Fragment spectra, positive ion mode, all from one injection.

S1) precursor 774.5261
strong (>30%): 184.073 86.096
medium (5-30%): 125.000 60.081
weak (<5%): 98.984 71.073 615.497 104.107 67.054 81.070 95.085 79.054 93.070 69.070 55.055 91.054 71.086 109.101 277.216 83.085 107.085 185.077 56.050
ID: Small ions: 86.096 C5H12N+, 60.081 C3H10N+. No confident formula. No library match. Elutes at 3.3 min.

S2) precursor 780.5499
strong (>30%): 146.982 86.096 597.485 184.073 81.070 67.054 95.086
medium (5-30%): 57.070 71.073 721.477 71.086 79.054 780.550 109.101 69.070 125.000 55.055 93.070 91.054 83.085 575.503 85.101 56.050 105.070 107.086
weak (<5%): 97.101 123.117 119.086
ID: Ion C42H80NNaO8P+, likely [M+Na]+ of C42H80NO8P; structure open. Likely class: Glycerophospholipids. Estimated probability 0.74. Elutes at 3.3 min.
Annotated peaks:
  55.055: C4H7+
  56.050: C3H6N+
  57.070: C4H9+
  67.054: C5H7+
  69.070: C5H9+
  71.086: C5H11+
  79.054: C6H7+
  81.070: C6H9+
  83.085: C6H11+
  85.101: C6H13+
  86.096: C5H12N+
  91.054: C7H7+
  93.070: C7H9+
  95.086: C7H11+
  97.101: C7H13+
  105.070: C8H9+
  107.086: C8H11+
  109.101: C8H13+
  119.086: C9H11+
  123.117: C9H15+
  146.982: C2H5NaO4P+
  721.477: C39H71NaO8P+ loss of C3H9N
  780.550: precursor

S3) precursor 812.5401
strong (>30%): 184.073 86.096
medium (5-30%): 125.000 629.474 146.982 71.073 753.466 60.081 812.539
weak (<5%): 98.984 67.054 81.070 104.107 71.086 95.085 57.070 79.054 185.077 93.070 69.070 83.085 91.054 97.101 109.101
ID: Ion C44H79NO10P+, likely [M+H]+ of C44H78NO10P; structure open. Likely class: Glycerophospholipids. Estimated probability 0.72. Elutes at 3.3 min.
Annotated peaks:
  60.081: C3H10N+
  86.096: C5H12N+
  125.000: C2H6O4P+
  184.073: C5H15NO4P+
  629.474: C32H70O9P+
  812.539: precursor

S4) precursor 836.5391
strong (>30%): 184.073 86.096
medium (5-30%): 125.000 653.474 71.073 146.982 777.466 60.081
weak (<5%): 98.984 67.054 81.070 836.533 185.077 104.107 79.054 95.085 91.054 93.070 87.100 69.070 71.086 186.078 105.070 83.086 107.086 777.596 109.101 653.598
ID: Best ion formula, uncertain: C44H80NNaO10P+. A better scan would help confirm this. Estimated probability 0.73. Elutes at 3.3 min.
Annotated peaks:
  60.081: C3H10N+
  67.054: C5H7+
  81.070: C6H9+
  86.096: C5H12N+
  146.982: C2H5NaO4P+
  777.466: C41H71NaO10P+ loss of C3H9N
  836.533: precursor

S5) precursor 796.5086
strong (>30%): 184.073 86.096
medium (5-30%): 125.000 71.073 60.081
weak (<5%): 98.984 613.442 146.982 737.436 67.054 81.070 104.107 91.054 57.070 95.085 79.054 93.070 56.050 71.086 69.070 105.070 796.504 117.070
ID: Small ions: 86.096 C5H12N+, 60.081 C3H10N+. No confident formula. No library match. Elutes at 3.3 min.

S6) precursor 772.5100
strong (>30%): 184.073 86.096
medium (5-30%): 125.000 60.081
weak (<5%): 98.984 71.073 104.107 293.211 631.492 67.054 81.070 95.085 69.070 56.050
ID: Best ion formula, uncertain: C41H75NO10P+. Estimated probability 0.66. Elutes at 3.4 min.
Annotated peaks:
  60.081: C3H10N+
  86.096: C5H12N+
  98.984: H4O4P+
  125.000: C2H6O4P+
  184.073: C5H15NO4P+

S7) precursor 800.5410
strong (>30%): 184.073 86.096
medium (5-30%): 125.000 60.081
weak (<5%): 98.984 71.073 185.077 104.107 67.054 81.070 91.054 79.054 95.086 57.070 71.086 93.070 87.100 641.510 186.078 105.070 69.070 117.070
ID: Ion C43H79NO10P+, likely [M+H]+ of C43H78NO10P; structure open. Estimated probability 0.75. Elutes at 3.4 min.
Annotated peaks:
  60.081: C3H10N+
  86.096: C5H12N+
  98.984: H4O4P+
  125.000: C2H6O4P+
  184.073: C5H15NO4P+

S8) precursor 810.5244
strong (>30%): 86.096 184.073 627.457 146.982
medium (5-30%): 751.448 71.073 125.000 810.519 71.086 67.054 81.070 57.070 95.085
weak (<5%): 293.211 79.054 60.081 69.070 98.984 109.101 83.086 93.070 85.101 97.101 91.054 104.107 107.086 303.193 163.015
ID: Probably PS 36:2, C42H78NO10P, as [M+Na]+. This ion alone may not settle the call. Estimated probability 0.79. Elutes at 3.4 min.
Annotated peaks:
  57.070: C4H9+
  67.054: C5H7+
  71.086: C5H11+
  79.054: C6H7+
  81.070: C6H9+
  86.096: C5H12N+
  95.085: C7H11+
  146.982: C2H5NaO4P+
  293.211: C18H29O3+
  810.519: precursor

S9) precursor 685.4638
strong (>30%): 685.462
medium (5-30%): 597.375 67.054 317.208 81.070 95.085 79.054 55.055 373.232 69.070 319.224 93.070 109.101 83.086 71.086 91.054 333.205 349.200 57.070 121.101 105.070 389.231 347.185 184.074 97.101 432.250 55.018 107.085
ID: Small ions: 121.101 C9H13+, 109.101 C8H13+, 107.085 C8H11+, 105.070 C8H9+, 97.101 C7H13+, 95.085 C7H11+, 93.070 C7H9+, 91.054 C7H7+, 83.086 C6H11+, 81.070 C6H9+, 79.054 C6H7+, 71.086 C5H11+, 69.070 C5H9+, 67.054 C5H7+, 57.070 C4H9+, 55.055 C4H7+, 55.018 C3H3O+. Tentative formulas, best first: C39H66NaO8+ (95% of fragment height). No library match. Elutes at 3.4 min.

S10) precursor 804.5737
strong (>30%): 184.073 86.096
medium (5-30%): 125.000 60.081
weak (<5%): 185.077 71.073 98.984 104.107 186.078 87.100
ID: Best ion formula, uncertain: C43H83NO10P+. Estimated probability 0.63. Elutes at 3.5 min.
Annotated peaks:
  60.081: C3H10N+
  86.096: C5H12N+
  98.984: H4O4P+
  125.000: C2H6O4P+
  184.073: C5H15NO4P+

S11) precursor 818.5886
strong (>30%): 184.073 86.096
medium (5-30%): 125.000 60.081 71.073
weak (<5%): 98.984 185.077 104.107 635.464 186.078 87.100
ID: Tentatively the lipid PC 36:2;O2 (C44H84NO10P, [M+H]+). Estimated probability 0.68. Elutes at 3.5 min.
Annotated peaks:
  60.081: C3H10N+
  86.096: C5H12N+
  98.984: H4O4P+
  125.000: C2H6O4P+
  184.073: C5H15NO4P+

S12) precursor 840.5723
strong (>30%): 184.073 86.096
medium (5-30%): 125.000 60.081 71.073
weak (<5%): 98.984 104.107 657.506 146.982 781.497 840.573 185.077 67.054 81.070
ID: Best ion formula, uncertain: C44H84NNaO10P+. This ion alone may not settle the call. Estimated probability 0.81. Elutes at 3.5 min.
Annotated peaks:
  60.081: C3H10N+
  86.096: C5H12N+
  840.573: precursor

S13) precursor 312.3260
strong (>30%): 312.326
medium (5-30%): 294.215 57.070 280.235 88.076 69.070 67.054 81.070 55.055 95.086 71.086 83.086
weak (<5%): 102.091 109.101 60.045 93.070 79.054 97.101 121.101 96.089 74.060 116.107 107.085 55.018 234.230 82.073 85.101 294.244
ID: The ion is C20H42NO+. Likely class: Fatty Acyls. A better scan would help confirm this. Estimated probability 0.98. Elutes at 3.5 min.
Annotated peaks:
  55.018: C3H3O+
  55.055: C4H7+
  57.070: C4H9+
  60.045: C2H6NO+
  67.054: C5H7+
  69.070: C5H9+
  71.086: C5H11+
  74.060: C3H8NO+
  79.054: C6H7+
  81.070: C6H9+
  83.086: C6H11+
  85.101: C6H13+
  88.076: C4H10NO+
  93.070: C7H9+
  95.086: C7H11+
  97.101: C7H13+
  102.091: C5H12NO+
  107.085: C8H11+
  109.101: C8H13+
  116.107: C6H14NO+
  121.101: C9H13+
  312.326: precursor

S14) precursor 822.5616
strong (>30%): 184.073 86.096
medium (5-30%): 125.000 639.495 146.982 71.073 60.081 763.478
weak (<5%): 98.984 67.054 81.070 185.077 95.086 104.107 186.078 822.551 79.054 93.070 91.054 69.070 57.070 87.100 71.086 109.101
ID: Best ion formula, uncertain: C44H82NNaO9P+. This ion alone may not settle the call. Estimated probability 0.87. Elutes at 3.5 min.
Annotated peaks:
  60.081: C3H10N+
  67.054: C5H7+
  86.096: C5H12N+
  146.982: C2H5NaO4P+

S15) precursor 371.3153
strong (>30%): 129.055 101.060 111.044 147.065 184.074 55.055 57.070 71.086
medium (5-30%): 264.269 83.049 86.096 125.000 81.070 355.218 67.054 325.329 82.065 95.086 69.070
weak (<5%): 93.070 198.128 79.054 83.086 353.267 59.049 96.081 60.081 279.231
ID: Small ions: 147.065 C6H11O4+, 129.055 C6H9O3+, 111.044 C6H7O2+, 101.060 C5H9O2+, 95.086 C7H11+, 86.096 C5H12N+, 83.049 C5H7O+, 82.065 C5H8N+, 81.070 C6H9+, 71.086 C5H11+, 69.070 C5H9+, 67.054 C5H7+, 57.070 C4H9+, 55.055 C4H7+. No confident formula. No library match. Elutes at 3.6 min.

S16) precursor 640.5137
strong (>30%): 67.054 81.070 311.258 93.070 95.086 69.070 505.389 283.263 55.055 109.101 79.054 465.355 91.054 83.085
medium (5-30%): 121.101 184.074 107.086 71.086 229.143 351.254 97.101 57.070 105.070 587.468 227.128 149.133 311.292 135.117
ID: Ion C37H70NO7+, likely [M+NH4]+ of C37H66O7; structure open. Estimated probability 0.71. Elutes at 3.6 min.
Chance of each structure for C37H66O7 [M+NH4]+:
  Bullatacin, CCCCCCCCCCC(O)C1CCC(C2CCC(C(O)CCCCCCCCCCC(O)CC3=CC(C)OC3=O)O2)O1 0.11
  Bullatacinone, CCCCCCCCCCC(O)C1CCC(C2CCC(C(O)CCCCCCCCCCC3CC(CC(C)=O)C(=O)O3)O2)O1 0.08
  CCCCCCCCCCC(O)C1CCC(C2CCC(C(O)C(O)CCCCCCCCCCCC3=CC(C)OC3=O)O2)O1 0.05
  none of these 0.76
Annotated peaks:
  55.055: C4H7+
  57.070: C4H9+
  67.054: C5H7+
  69.070: C5H9+
  71.086: C5H11+
  79.054: C6H7+
  81.070: C6H9+
  83.085: C6H11+
  91.054: C7H7+
  93.070: C7H9+
  95.086: C7H11+
  97.101: C7H13+
  105.070: C8H9+
  107.086: C8H11+
  109.101: C8H13+
  121.101: C9H13+
  135.117: C10H15+
  149.133: C11H17+
  227.128: C12H19O4+
  229.143: C12H21O4+
  283.263: C18H35O2+
  311.258: C19H35O3+
  351.254: C21H35O4+
  587.468: C37H63O5+ loss of 2 H2O + NH3

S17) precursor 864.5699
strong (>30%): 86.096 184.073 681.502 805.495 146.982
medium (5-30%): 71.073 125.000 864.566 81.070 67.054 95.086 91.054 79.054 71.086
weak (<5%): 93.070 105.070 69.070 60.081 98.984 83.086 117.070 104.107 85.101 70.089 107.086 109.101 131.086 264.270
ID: Best ion formula, uncertain: C46H84NNaO10P+. Estimated probability 0.54. Elutes at 3.6 min.
Annotated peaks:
  67.054: C5H7+
  69.070: C5H9+
  71.086: C5H11+
  79.054: C6H7+
  81.070: C6H9+
  86.096: C5H12N+
  91.054: C7H7+
  93.070: C7H9+
  95.086: C7H11+
  105.070: C8H9+
  146.982: C2H5NaO4P+
  681.502: C43H70O4P+
  864.566: precursor

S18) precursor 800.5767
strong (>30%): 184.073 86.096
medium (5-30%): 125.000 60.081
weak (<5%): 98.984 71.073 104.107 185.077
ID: Best ion formula, uncertain: C44H83NO9P+. Estimated probability 0.88. Elutes at 3.6 min.
Annotated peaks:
  60.081: C3H10N+
  86.096: C5H12N+
  98.984: H4O4P+
  125.000: C2H6O4P+
  184.073: C5H15NO4P+

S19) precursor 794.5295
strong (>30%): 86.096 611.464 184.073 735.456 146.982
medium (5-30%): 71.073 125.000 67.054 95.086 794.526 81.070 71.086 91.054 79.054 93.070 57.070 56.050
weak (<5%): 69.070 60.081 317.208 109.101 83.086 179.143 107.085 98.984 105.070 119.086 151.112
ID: Probably PC 34:3;O, C42H78NO9P, as [M+Na]+. This ion alone may not settle the call. Estimated probability 0.81. Elutes at 3.6 min.
Annotated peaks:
  56.050: C3H6N+
  57.070: C4H9+
  67.054: C5H7+
  71.086: C5H11+
  79.054: C6H7+
  81.070: C6H9+
  86.096: C5H12N+
  91.054: C7H7+
  93.070: C7H9+
  95.086: C7H11+
  146.982: C2H5NaO4P+
  735.456: C39H69NaO9P+ loss of C3H9N
  794.526: precursor

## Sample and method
Source: Mus musculus
Instrument: Q Exactive
Study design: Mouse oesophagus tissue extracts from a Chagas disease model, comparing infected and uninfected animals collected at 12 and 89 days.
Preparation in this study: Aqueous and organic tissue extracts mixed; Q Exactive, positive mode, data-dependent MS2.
Method: Q Exactive, positive mode, ddMS2
Material: oesophagus tissue
Extract: aqueous and organic extracts mixed
Data set: Mice GIMap Oesophagus Positive
